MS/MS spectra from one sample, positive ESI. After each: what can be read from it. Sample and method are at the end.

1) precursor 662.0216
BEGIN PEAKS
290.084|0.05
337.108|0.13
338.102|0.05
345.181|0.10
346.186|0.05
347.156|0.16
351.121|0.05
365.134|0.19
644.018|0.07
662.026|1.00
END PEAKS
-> Neutral losses: H2O to 644.018. No formula scored well. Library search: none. Observed at 5.8 min.

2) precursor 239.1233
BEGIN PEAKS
157.064|0.17
163.073|1.00 C8H12NaO2+
164.081|0.10
165.095|0.05
232.073|0.10
END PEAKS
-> Ion formula probably C11H20NaO4+. Confidence 0.60. Observed at 9.9 min.

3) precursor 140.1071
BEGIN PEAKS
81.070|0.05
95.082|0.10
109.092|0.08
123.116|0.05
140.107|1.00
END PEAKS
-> Ion formula probably C8H14NO+. Observed at 5.1 min.

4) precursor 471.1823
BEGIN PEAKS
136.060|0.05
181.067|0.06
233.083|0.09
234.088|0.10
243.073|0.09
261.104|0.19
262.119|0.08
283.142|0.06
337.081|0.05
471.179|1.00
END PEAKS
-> Ion formula probably C20H32NaO11+. The call may need more than this one scan. Observed at 2.5 min.

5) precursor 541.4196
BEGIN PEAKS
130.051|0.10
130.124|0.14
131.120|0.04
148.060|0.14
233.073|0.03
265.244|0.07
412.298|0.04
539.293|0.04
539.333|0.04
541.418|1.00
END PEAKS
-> No formula scored well. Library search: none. Observed at 5.2 min.

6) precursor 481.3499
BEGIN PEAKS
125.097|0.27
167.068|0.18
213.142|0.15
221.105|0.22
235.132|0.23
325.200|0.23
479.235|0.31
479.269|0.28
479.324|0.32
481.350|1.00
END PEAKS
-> No formula scored well. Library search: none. Observed at 7.4 min.

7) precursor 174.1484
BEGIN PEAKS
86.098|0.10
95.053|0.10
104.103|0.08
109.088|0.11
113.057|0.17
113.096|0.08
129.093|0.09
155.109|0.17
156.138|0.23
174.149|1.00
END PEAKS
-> Ion C9H20NO2+, likely [M+H]+ of C9H19NO2; structure open. Observed at 2.5 min.

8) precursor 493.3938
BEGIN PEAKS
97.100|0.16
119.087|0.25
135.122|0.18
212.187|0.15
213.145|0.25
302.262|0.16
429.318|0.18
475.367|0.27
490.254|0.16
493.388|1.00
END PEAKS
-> Small ions: 97.100 C7H13+. No formula scored well. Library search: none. Observed at 9.0 min.

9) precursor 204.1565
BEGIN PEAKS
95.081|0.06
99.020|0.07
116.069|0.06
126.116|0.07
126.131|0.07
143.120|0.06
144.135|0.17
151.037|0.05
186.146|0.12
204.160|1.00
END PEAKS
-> The ion is C10H22NO3+. A better scan would help confirm this. Observed at 2.1 min.

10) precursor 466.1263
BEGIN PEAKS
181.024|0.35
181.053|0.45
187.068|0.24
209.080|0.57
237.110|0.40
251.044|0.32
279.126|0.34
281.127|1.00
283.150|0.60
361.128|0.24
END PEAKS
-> Ranked ion formulas (unconfirmed): C20H24N3O8S+, score 0.21. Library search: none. Observed at 2.4 min.

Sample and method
Organism: Homo sapiens
MS platform: maXis
Preparation in this study: Swabs extracted with 80% methanol containing sulfamethazine, sonicated, incubated, lyophilised; reverse-phase C18 LC-MS/MS on a maXis II QTOF, positive electrospray.
Study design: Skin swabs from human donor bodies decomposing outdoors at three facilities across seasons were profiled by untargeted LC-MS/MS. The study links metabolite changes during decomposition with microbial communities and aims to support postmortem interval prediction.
Sample metadata: material: skin swab; method: reverse phase C18, positive ESI, maXis II; clinical group: deceased; extract: 80% methanol; treatment: decomposition of donor body outdoors
Title: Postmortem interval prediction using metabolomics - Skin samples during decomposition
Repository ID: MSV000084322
